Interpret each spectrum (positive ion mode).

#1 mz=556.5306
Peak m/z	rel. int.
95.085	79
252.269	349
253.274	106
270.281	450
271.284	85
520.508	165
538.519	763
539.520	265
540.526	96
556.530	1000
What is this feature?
Ion C34H70NO4+, likely [M+H]+ of C34H69NO4; structure open. A better scan would help confirm this. RT 758 s.
Peak assignments: 556.530 C34H70NO4+ (precursor); 538.519 C34H68NO3+ loss of H2O; 520.508 C34H66NO2+ loss of 2 H2O; 252.269 C17H34N+; 95.085 C7H11+

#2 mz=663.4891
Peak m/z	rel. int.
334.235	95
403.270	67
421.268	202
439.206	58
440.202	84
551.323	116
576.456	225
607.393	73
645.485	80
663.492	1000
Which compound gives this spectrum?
Ion formula C36H68N2NaO7+; adduct and structure open. A better scan would help confirm this. RT 741 s.

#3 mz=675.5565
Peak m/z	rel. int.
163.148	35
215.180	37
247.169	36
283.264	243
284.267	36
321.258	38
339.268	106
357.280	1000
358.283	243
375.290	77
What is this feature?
Ion C42H75O6+, likely [M+H]+ of C42H74O6; structure open. Likely class: Steroids and steroid derivatives. RT 726 s.
Peak assignments: 375.290 C24H39O3+; 357.280 C24H37O2+; 339.268 C24H35O+; 283.264 C18H35O2+
Chance of each structure for C42H74O6 [M+H]+: CCCCCCC(O)CCCCCCCCCCC(=O)OC1CCC2(C)C(CCC3C2CC(O)C2(C)C(C(C)CCC(=O)O)CCC32)C1 (in silico) 8%; CCCCCCC(O)CCCCCCCCCCC(=O)OC1CCC2(C)C(C1)CC(O)C1C2CCC2(C)C(C(C)CCC(=O)O)CCC12 (in silico) 6%; other 86%

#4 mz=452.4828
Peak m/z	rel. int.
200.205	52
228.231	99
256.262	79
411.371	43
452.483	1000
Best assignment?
[M+H]+ of C30H61NO; a weak lead is N-hexadecyltetradecanamide, CCCCCCCCCCCCCCCCNC(=O)CCCCCCCCCCCCC or something close to it. RT 789 s.
Peak assignments: 452.483 C30H62NO+ (precursor); 256.262 C16H34NO+; 228.231 C14H30NO+
Chance of each structure for C30H61NO [M+H]+: N-hexadecyltetradecanamide, CCCCCCCCCCCCCCCCNC(=O)CCCCCCCCCCCCC 33%; N-octadecyldodecanamide, CCCCCCCCCCCCCCCCCCNC(=O)CCCCCCCCCCC 29%; N-tetradecylhexadecanamide, CCCCCCCCCCCCCCCC(=O)NCCCCCCCCCCCCCC 23%; other 15%

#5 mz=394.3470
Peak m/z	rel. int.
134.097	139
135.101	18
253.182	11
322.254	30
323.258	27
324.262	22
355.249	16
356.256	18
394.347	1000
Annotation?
Likely DODPA, CC(C)(C)CC(C)(C)c1ccc(Nc2ccc(C(C)(C)CC(C)(C)C)cc2)cc1 (C28H43N, [M+H]+). Likely class: Benzene and substituted derivatives. A better scan would help confirm this. RT 724 s.
Peak assignments: 394.347 C28H44N+ (precursor); 322.254 C23H32N+ loss of C5H12; 134.097 C9H12N+
Chance of each structure for C28H43N [M+H]+: DODPA, CC(C)(C)CC(C)(C)c1ccc(Nc2ccc(C(C)(C)CC(C)(C)C)cc2)cc1 72%; CCC(C)CC(C)(C)c1ccc(Nc2ccc(C(C)(C)CC(C)(C)C)cc2)cc1 7%; other 21%

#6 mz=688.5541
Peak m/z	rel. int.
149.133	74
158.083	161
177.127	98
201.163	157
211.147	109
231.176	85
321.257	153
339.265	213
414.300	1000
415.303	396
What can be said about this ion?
[M+H]+ of C42H73NO6; a weak lead is CCCCCCCCCCCCCCCC(=O)OC1CCC2(C)C(CCC3C2CC(O)C2(C)C(C(C)CCC(=O)NCC(=O)O)CCC32)C1 or something close to it. Likely class: Steroids and steroid derivatives. RT 716 s.
Peak assignments: 414.300 C26H40NO3+; 321.257 C24H33+; 211.147 C16H19+; 201.163 C15H21+; 177.127 C12H17O+; 149.133 C11H17+
Chance of each structure for C42H73NO6 [M+H]+: CCCCCCCCCCCCCCCC(=O)OC1CCC2(C)C(CCC3C2CC(O)C2(C)C(C(C)CCC(=O)NCC(=O)O)CCC32)C1 20%; CCCCCCCCCCCCCCCC(=O)OC1CC2C(CCC3CC(O)CCC32C)C2CCC(C(C)CCC(=O)NCC(=O)O)C12C (in silico) 7%; CCCCCCCCCCCCCCCC(=O)OC1CC2CC(O)CCC2(C)C2CCC3(C)C(C(C)CCC(=O)NCC(=O)O)CCC3C12 (in silico) 3%; other 70%

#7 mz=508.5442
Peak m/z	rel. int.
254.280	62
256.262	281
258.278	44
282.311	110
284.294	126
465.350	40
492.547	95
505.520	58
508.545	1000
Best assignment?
Best ion formula, uncertain: C34H70NO+. RT 713 s.
Peak assignments: 508.545 C34H70NO+ (precursor); 284.294 C18H38NO+; 258.278 C16H36NO+; 256.262 C16H34NO+
Chance of each structure for C34H69NO [M+H]+: N-octadecylhexadecanamide, CCCCCCCCCCCCCCCCCCNC(=O)CCCCCCCCCCCCCCC 22%; N-hexadecyloctadecan-1-imine oxide, CCCCCCCCCCCCCCCCCC=[N+]([O-])CCCCCCCCCCCCCCCC 10%; N-hexadecyloctadecanamide, CCCCCCCCCCCCCCCCCC(=O)NCCCCCCCCCCCCCCCC 3%; other 65%

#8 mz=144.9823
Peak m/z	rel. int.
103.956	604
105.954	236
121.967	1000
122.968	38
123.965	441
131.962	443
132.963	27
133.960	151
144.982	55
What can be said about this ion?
Reads as inorganic or metal-containing ion. RT 730 s.

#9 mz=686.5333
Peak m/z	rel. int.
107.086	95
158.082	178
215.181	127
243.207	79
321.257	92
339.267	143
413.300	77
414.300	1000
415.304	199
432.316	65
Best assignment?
Ion C42H72NO6+, likely [M+H]+ of C42H71NO6; structure open. Likely class: Steroids and steroid derivatives. RT 738 s.
Peak assignments: 414.300 C26H40NO3+; 339.267 C24H35O+; 321.257 C24H33+; 107.086 C8H11+
Chance of each structure for C42H71NO6 [M+H]+: CCCCCCC=CCCCCCCCC(=O)OC1CCC2(C)C(CCC3C2CC(O)C2(C)C(C(C)CCC(=O)NCC(=O)O)CCC32)C1 30%; CCCCCCC=CCCCCCCCC(=O)OC1CCC2(C)C(C1)CC(O)C1C2CCC2(C)C(C(C)CCC(=O)NCC(=O)O)CCC12 (in silico) 4%; other 66%

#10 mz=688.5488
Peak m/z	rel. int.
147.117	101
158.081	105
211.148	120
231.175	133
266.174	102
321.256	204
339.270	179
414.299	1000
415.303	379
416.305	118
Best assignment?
[M+H]+ of C42H73NO6; a weak lead is CCCCCCCCCCCCCCCC(=O)OC1CCC2(C)C(CCC3C2CC(O)C2(C)C(C(C)CCC(=O)NCC(=O)O)CCC32)C1 or something close to it. Likely class: Steroids and steroid derivatives. RT 785 s.
Peak assignments: 414.299 C26H40NO3+; 339.270 C24H35O+; 321.256 C24H33+; 266.174 C15H24NO3+; 231.175 C16H23O+; 211.148 C16H19+; 158.081 C7H12NO3+; 147.117 C11H15+
Chance of each structure for C42H73NO6 [M+H]+: CCCCCCCCCCCCCCCC(=O)OC1CCC2(C)C(CCC3C2CC(O)C2(C)C(C(C)CCC(=O)NCC(=O)O)CCC32)C1 24%; CCCCCCCCCCCCCCCC(=O)OC1CC2C(CCC3CC(O)CCC32C)C2CCC(C(C)CCC(=O)NCC(=O)O)C12C (in silico) 7%; CCCCCCCCCCCCCCCC(=O)OC1CC2CC(O)CCC2(C)C2CCC3(C)C(C(C)CCC(=O)NCC(=O)O)CCC3C12 (in silico) 3%; other 66%

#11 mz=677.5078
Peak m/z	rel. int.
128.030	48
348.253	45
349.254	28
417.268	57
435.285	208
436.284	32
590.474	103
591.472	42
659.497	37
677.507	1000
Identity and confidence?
Ion C37H70N2NaO7+, likely [M+Na]+ of C37H70N2O7; structure open. Likely class: Carboxylic acids and derivatives. RT 762 s.
Peak assignments: 677.507 C37H70N2NaO7+ (precursor); 659.497 C37H68N2NaO6+ loss of H2O; 590.474 C34H65NNaO5+ loss of C3H5NO2; 349.254 C25H33O+; 348.253 C21H34NO3+
Chance of each structure for C37H70N2O7 [M+Na]+: CC(C)CCCCCCCCCCCC(=O)OC(CCCCCCCCCCCC(C)C)CC(=O)NCC(=O)NC(CO)C(=O)O 48%; NAGlySer 15:0/17:0, CCCCCCCCCCCCCCC(=O)OC(CCCCCCCC)CCCCCCCC(=O)NCC(=O)NC(CO)C(=O)O 7%; CCCC(C)CCCCCCCCCC(CC(=O)NCC(=O)NC(CO)C(=O)O)OC(=O)CCCCCCCCCCCC(C)C 5%; other 40%

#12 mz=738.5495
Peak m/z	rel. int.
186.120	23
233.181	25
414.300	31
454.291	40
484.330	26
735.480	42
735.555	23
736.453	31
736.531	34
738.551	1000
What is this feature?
Best ion formula, uncertain: C40H77NNaO9+. A better scan would help confirm this. RT 716 s.

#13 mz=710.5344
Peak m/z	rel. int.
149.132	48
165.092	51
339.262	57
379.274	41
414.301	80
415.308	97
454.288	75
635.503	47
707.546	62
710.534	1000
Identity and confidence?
[M+H]+ of C44H71NO6; a weak lead is CCC=CCC=CCC=CCCCCCCCC(=O)OC1CCC2(C)C(CCC3C2CC(O)C2(C)C(C(C)CCC(=O)NCC(=O)O)CCC32)C1 or something close to it. RT 779 s.
Peak assignments: 710.534 C44H72NO6+ (precursor); 635.503 C42H67O4+ loss of C2H5NO2; 415.308 C26H41NO3+•; 414.301 C26H40NO3+; 165.092 C10H13O2+; 149.132 C11H17+
Chance of each structure for C44H71NO6 [M+H]+: CCC=CCC=CCC=CCCCCCCCC(=O)OC1CCC2(C)C(CCC3C2CC(O)C2(C)C(C(C)CCC(=O)NCC(=O)O)CCC32)C1 59%; other 41%

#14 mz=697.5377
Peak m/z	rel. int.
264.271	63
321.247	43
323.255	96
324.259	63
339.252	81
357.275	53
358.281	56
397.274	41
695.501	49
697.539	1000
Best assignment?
Best ion formula, uncertain: C42H74NaO6+. A better scan would help confirm this. RT 724 s.

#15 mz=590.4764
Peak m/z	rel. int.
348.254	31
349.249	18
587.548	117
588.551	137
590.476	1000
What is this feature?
Best ion formula, uncertain: C34H65NNaO5+. RT 801 s.

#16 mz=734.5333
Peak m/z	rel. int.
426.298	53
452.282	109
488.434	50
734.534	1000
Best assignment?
Best ion formula, uncertain: C44H73NNaO6+. Another ion of the same compound would help confirm this. RT 760 s.

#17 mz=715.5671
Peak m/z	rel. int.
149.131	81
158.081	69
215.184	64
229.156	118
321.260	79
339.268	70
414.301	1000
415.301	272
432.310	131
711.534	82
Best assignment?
Best ion formula, uncertain: C44H76NO6+. The selected precursor is its M+1 isotope peak. RT 786 s.

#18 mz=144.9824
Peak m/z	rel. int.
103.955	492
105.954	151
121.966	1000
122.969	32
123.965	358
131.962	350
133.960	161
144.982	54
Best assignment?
Reads as inorganic or metal-containing ion. RT 791 s.

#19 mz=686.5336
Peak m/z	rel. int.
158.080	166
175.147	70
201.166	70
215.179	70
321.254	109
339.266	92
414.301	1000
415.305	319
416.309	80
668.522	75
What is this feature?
Ion C42H72NO6+, likely [M+H]+ of C42H71NO6; structure open. Likely class: Steroids and steroid derivatives. RT 737 s.
Peak assignments: 668.522 C42H70NO5+ loss of H2O; 414.301 C26H40NO3+; 339.266 C24H35O+; 215.179 C16H23+
Chance of each structure for C42H71NO6 [M+H]+: CCCCCCC=CCCCCCCCC(=O)OC1CCC2(C)C(CCC3C2CC(O)C2(C)C(C(C)CCC(=O)NCC(=O)O)CCC32)C1 30%; CCCCCCC=CCCCCCCCC(=O)OC1CCC2(C)C(C1)CC(O)C1C2CCC2(C)C(C(C)CCC(=O)NCC(=O)O)CCC12 (in silico) 4%; other 66%

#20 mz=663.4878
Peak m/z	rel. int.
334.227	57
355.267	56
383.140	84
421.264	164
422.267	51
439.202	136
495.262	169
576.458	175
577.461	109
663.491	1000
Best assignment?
Ion C36H68N2NaO7+, likely [M+Na]+ of C36H68N2O7; structure open. RT 743 s.

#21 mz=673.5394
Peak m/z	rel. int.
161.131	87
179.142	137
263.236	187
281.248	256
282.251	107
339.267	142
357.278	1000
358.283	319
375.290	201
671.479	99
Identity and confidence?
Likely CCCCCCCCC=CCCCCCCCC(=O)OC1CCC2(C)C(C1)CC(O)C1C2CC(O)C2(C)C(C(C)CCC(=O)O)CCC12 or a close isomer (C42H72O6, [M+H]+). Likely class: Steroids and steroid derivatives. RT 698 s.
Peak assignments: 375.290 C24H39O3+; 357.278 C24H37O2+; 339.267 C24H35O+; 281.248 C18H33O2+; 263.236 C18H31O+; 179.142 C12H19O+

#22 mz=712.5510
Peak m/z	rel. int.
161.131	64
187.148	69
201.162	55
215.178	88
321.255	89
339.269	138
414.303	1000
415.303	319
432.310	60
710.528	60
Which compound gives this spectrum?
Ion formula C44H74NO6+; adduct and structure open. RT 744 s.

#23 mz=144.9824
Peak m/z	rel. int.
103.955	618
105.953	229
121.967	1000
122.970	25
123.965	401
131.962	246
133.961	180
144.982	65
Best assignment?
Reads as inorganic or metal-containing ion. RT 761 s.

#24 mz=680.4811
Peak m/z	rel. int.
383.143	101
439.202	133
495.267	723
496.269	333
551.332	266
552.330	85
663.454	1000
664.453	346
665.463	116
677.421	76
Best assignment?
Likely Tris(2,4-di-tert-butylphenyl)phosphate, CC(C)(C)c1ccc(OP(=O)(Oc2ccc(C(C)(C)C)cc2C(C)(C)C)Oc2ccc(C(C)(C)C)cc2C(C)(C)C)c(C(C)(C)C)c1 (C42H63O4P, [M+NH4]+). Likely class: Organic phosphoric acids and derivatives. RT 747 s.
Peak assignments: 663.454 C42H64O4P+ loss of NH3; 495.267 C30H40O4P+; 439.202 C26H32O4P+
Chance of each structure for C42H63O4P [M+NH4]+: Tris(2,4-di-tert-butylphenyl)phosphate, CC(C)(C)c1ccc(OP(=O)(Oc2ccc(C(C)(C)C)cc2C(C)(C)C)Oc2ccc(C(C)(C)C)cc2C(C)(C)C)c(C(C)(C)C)c1 77%; other 23%

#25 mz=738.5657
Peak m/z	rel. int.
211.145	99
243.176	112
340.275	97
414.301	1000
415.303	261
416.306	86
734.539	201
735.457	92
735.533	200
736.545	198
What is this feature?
Ion C46H76NO6+, likely [M+H]+ of C46H75NO6; structure open. RT 751 s.
Peak assignments: 414.301 C26H40NO3+
Chance of each structure for C46H75NO6 [M+H]+: CCC=CCC=CCC=CCCCCCCCCCC(=O)OC1CCC2(C)C(CCC3C2CC(O)C2(C)C(C(C)CCC(=O)NCC(=O)O)CCC32)C1 40%; other 60%

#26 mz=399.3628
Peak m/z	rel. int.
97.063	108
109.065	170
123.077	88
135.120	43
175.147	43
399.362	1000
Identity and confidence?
Ion C28H47O+, likely [M+H]+ of C28H46O; structure open. RT 781 s.

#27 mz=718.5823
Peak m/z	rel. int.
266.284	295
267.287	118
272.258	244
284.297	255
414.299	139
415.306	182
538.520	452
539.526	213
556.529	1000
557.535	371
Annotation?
Tentatively the lipid HexCer 34:0;O3 (C40H79NO9, [M+H]+). RT 736 s.
Peak assignments: 556.529 C34H70NO4+; 538.520 C34H68NO3+; 415.306 C23H43O6+; 272.258 C16H34NO2+; 266.284 C18H36N+

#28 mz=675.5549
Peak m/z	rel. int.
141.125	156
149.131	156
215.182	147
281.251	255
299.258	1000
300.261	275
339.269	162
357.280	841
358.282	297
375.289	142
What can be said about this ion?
Ion C42H75O6+, likely [M+H]+ of C42H74O6; structure open. Likely class: Steroids and steroid derivatives. A better scan would help confirm this. RT 729 s.
Peak assignments: 375.289 C24H39O3+; 357.280 C24H37O2+; 339.269 C24H35O+; 299.258 C18H35O3+
Chance of each structure for C42H74O6 [M+H]+: CCCCCCC(O)CCCCCCCCCCC(=O)OC1CCC2(C)C(CCC3C2CC(O)C2(C)C(C(C)CCC(=O)O)CCC32)C1 (in silico) 7%; CCCCCCC(O)CCCCCCCCCCC(=O)OC1CCC2(C)C(C1)CC(O)C1C2CCC2(C)C(C(C)CCC(=O)O)CCC12 (in silico) 5%; other 88%

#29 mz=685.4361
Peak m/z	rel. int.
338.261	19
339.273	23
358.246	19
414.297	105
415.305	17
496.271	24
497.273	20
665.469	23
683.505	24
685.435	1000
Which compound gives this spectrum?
Best ion formula, uncertain: C42H63NaO4P+. Another ion of the same compound would help confirm this. RT 744 s.

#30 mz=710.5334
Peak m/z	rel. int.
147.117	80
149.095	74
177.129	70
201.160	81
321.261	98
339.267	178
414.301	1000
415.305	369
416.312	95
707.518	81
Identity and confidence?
Ion C42H73NNaO6+, likely [M+Na]+ of C42H73NO6; structure open. Another ion of the same compound would help confirm this. RT 712 s.
Peak assignments: 416.312 C24H43NNaO3+; 414.301 C26H40NO3+; 147.117 C11H15+

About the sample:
Sample origin: Homo sapiens
MS platform: maXis
Study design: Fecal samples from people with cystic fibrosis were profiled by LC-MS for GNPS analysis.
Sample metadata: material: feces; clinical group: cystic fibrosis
Data set: CF Fecal study
Keywords: cystic fibrosis, fecal
Repository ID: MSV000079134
